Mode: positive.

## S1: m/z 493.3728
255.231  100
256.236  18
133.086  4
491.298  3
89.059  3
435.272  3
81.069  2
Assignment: Tentatively CCCCCCCCCCCCCC(=O)OCCOCCOCCOCCOCCOCCO or a related isomer (C26H52O8, [M+H]+). Class: Fatty Acyls. (p = 0.68). Elutes at 5.1 min.
Peaks: 133.086: C6H13O3+; 255.231: C16H31O2+
Candidates for C26H52O8 [M+H]+, with the chance of each: CCCCCCCCCCCCCC(=O)OCCOCCOCCOCCOCCOCCO: 0.68; something else: 0.32

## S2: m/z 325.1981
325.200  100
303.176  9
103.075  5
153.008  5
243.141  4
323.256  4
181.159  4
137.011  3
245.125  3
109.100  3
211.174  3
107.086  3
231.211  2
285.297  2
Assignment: Low-mass fragments fit 109.100 C8H13+, 103.075 C5H11O2+. Elutes at 4.6 min.

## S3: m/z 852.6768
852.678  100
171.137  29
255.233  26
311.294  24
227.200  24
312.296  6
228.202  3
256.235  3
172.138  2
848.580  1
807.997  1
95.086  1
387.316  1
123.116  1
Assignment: C46H94NO12+; most likely C46H90O12 as [M+NH4]+. No structure assigned. Class: Glycerolipids. This scan alone may not settle the call. (p = 0.87). Elutes at 7.7 min.
Peaks: 171.137: C10H19O2+; 227.200: C14H27O2+; 311.294: C20H39O2+; 852.678: C46H94NO12+ (precursor)
Candidates for C46H90O12 [M+NH4]+, with the chance of each: CCCCCCCCCCCCCCCC(=O)OCCOCCOCCOCCOCCOCCOCCOCCOCCOC(=O)CCCCCCCCCCC: 0.39; CCCCCCCCCCCCCC(=O)OCCOCCOCCOCCOCCOCCOCCOCCOCCOC(=O)CCCCCCCCCCCCC (in silico): 0.05; something else: 0.56

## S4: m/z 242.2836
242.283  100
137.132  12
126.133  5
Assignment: The ion is C16H36N+. This scan alone may not settle the call. Elutes at 8.5 min.

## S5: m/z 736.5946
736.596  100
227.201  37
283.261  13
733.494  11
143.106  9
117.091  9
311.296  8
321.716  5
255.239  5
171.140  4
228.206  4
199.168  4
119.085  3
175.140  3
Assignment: Low-mass fragments fit 119.085 C9H11+, 117.091 C6H13O2+. Elutes at 7.5 min.

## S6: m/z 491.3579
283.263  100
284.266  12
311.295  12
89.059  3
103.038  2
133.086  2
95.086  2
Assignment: Likely CCCCCCCCCCCCCCCC(=O)OCCOCCOCCOCCOCC(=O)O or a close isomer (C26H50O8, [M+H]+). Class: Carboxylic acids and derivatives. (p = 0.76). Elutes at 5.8 min.
Peaks: 283.263: C18H35O2+
Candidates for C26H50O8 [M+H]+, with the chance of each: CCCCCCCCCCCCCCCC(=O)OCCOCCOCCOCCOCC(=O)O: 0.76; something else: 0.24

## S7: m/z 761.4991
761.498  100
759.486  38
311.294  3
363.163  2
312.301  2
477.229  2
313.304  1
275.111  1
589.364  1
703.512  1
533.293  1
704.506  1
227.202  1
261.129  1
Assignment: Ion formula probably C38H74NaO13+. Elutes at 6.1 min.

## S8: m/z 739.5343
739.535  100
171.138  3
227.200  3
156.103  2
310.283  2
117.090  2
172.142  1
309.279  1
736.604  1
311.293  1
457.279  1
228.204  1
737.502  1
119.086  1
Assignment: Low-mass fragments fit 171.138 C10H19O2+, 119.086 C9H11+. Elutes at 7.6 min.

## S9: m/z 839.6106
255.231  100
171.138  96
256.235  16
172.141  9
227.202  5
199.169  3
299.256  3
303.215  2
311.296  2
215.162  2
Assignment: Ion formula probably C44H87O14+. Another ion of the same compound would help confirm this. (p = 0.55). Elutes at 6.5 min.
Peaks: 171.138: C10H19O2+; 255.231: C16H31O2+

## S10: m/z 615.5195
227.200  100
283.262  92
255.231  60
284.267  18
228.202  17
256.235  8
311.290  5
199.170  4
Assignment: Ion formula probably C36H71O7+. (p = 0.60). Elutes at 9.0 min.
Peaks: 227.200: C14H27O2+; 255.231: C16H31O2+; 283.262: C18H35O2+
Candidates for C36H70O7 [M+H]+, with the chance of each: CCCCCCCCCCCCCCCC(=O)OCCOCCOCCOCCOC(=O)CCCCCCCCCCC: 0.43; something else: 0.57

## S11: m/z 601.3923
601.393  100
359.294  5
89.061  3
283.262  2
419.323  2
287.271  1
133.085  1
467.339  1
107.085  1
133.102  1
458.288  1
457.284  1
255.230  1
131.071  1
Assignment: Low-mass fragments fit 133.102 C10H13+, 107.085 C8H11+. Elutes at 5.2 min.

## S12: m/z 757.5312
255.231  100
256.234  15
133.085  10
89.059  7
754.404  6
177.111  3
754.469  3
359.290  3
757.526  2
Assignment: Likely CCCCCCCCCCCCCC(=O)OCCOCCOCCOCCOCCOCCOCCOCCOCCOCCOCCOCCO or a close isomer (C38H76O14, [M+H]+). (p = 0.72). Elutes at 4.8 min.
Peaks: 89.059: C4H9O2+; 133.085: C6H13O3+; 255.231: C16H31O2+; 757.526: C38H77O14+ (precursor)
Candidates for C38H76O14 [M+H]+, with the chance of each: CCCCCCCCCCCCCC(=O)OCCOCCOCCOCCOCCOCCOCCOCCOCCOCCOCCOCCO: 0.72; something else: 0.28

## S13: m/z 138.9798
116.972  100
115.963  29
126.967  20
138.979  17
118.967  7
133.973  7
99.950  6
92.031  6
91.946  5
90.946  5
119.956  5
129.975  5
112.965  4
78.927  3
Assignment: Reads as inorganic or metal-containing ion. (p = 0.80). Elutes at 10.2 min.

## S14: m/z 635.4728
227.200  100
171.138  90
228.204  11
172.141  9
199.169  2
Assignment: Tentatively CCCCCCCCCCCC(=O)OCCOCCOCCOCCOCCOCCOCCOC(=O)CCCCCCC or a related isomer (C34H66O10, [M+H]+). (p = 0.69). Elutes at 6.4 min.
Peaks: 171.138: C10H19O2+; 227.200: C14H27O2+
Candidates for C34H66O10 [M+H]+, with the chance of each: CCCCCCCCCCCC(=O)OCCOCCOCCOCCOCCOCCOCCOC(=O)CCCCCCC: 0.69; something else: 0.31

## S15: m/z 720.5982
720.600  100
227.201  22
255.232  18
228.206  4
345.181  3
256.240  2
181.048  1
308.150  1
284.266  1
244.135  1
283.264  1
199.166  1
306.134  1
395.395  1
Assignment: Ion formula probably C40H82NO9+. Another ion of the same compound would help confirm this. Elutes at 8.1 min.

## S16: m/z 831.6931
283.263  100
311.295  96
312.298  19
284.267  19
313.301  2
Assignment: Ion formula probably C48H95O10+. Another ion of the same compound would help confirm this. (p = 0.61). Elutes at 10.0 min.
Peaks: 283.263: C18H35O2+; 311.295: C20H39O2+

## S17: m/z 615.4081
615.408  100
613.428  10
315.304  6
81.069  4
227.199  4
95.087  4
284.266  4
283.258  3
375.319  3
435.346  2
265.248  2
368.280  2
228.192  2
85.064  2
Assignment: Not annotated. Elutes at 6.1 min.

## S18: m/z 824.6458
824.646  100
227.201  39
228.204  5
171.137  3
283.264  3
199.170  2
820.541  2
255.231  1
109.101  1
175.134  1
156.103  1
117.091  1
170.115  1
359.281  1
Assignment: C44H90NO12+; most likely C44H86O12 as [M+NH4]+. No structure assigned. (p = 0.76). Elutes at 7.2 min.
Peaks: 171.137: C10H19O2+; 227.201: C14H27O2+; 824.646: C44H90NO12+ (precursor)
Candidates for C44H86O12 [M+NH4]+, with the chance of each: CCCCCCCCCCCCCC(=O)OCCOCCOCCOCCOCCOCCOCCOCCOCCOC(=O)CCCCCCCCCCC (in silico): 0.19; something else: 0.81

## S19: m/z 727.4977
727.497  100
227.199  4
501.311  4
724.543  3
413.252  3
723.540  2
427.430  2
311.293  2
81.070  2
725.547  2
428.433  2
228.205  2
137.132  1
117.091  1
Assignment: Low-mass fragments fit 137.132 C10H17+, 117.091 C6H13O2+, 81.070 C6H9+. Elutes at 7.4 min.

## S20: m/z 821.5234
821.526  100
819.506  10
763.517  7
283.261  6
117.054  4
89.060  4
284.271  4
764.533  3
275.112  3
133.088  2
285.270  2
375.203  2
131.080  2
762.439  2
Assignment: Low-mass fragments fit 117.054 C5H9O3+, 89.060 C4H9O2+. Often a marker: 89.060 (polyethylene glycol unit); isomers are possible. Elutes at 5.4 min.

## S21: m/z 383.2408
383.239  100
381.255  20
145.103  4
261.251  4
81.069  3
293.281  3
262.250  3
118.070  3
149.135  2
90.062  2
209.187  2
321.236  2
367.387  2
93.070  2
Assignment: Low-mass fragments fit 93.070 C7H9+, 81.069 C6H9+. Elutes at 5.2 min.

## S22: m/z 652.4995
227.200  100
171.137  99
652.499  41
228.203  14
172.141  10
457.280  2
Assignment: Tentatively CCCCCCCCCCCC(=O)OCCOCCOCCOCCOCCOCCOCCOC(=O)CCCCCCC or a related isomer (C34H66O10, [M+NH4]+). Class: Fatty Acyls. (p = 0.68). Elutes at 6.4 min.
Peaks: 171.137: C10H19O2+; 227.200: C14H27O2+; 652.499: C34H70NO10+ (precursor)
Candidates for C34H66O10 [M+NH4]+, with the chance of each: CCCCCCCCCCCC(=O)OCCOCCOCCOCCOCCOCCOCCOC(=O)CCCCCCC: 0.68; something else: 0.32

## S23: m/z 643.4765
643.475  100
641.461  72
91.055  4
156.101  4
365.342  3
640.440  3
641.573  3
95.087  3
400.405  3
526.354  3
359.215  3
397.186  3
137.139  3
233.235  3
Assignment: Ion formula probably C34H68NaO9+. This scan alone may not settle the call. Elutes at 7.0 min.

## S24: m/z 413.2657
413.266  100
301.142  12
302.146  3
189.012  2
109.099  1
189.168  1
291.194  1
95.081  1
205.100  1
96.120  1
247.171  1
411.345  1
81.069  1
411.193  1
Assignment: The ion is C24H38NaO4+. Elutes at 7.3 min.

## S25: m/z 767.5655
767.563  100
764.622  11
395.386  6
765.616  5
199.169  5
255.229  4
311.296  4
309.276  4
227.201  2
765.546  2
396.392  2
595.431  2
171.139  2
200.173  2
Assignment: No annotation. Elutes at 8.1 min.

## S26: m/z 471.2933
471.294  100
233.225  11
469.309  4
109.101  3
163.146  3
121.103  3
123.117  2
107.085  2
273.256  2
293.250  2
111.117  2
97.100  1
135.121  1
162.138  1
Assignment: Low-mass fragments fit 111.117 C8H15+, 109.101 C8H13+, 107.085 C8H11+. Elutes at 5.0 min.

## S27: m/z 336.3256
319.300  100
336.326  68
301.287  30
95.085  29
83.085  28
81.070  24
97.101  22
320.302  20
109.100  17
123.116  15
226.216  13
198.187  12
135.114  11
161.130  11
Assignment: Tentatively the lipid FA 22:2 amide (C22H41NO, [M+H]+). (p = 0.74). Elutes at 6.7 min.
Peaks: 81.070: C6H9+; 83.085: C6H11+; 95.085: C7H11+; 97.101: C7H13+; 109.100: C8H13+; 123.116: C9H15+; 226.216: C14H28NO+; 301.287: C22H37+ (loss of H2O + NH3); 319.300: C22H39O+ (loss of NH3); 336.326: C22H42NO+ (precursor)

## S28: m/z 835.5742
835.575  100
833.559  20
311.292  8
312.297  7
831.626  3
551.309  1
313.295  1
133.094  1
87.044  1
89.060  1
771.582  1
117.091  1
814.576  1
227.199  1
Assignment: Ion formula probably C42H84NaO14+. Another ion of the same compound would help confirm this. Elutes at 6.0 min.

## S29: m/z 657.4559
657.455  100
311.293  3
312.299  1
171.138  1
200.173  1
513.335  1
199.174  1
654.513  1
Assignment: Ion formula probably C34H66NaO10+. Another ion of the same compound would help confirm this. Elutes at 6.4 min.

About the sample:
Organism: Homo sapiens
Mass spectrometer: maXis
Material: feces (swab extract)
Extract: 90% ethanol
Study: AMG 500 09202016
Keywords: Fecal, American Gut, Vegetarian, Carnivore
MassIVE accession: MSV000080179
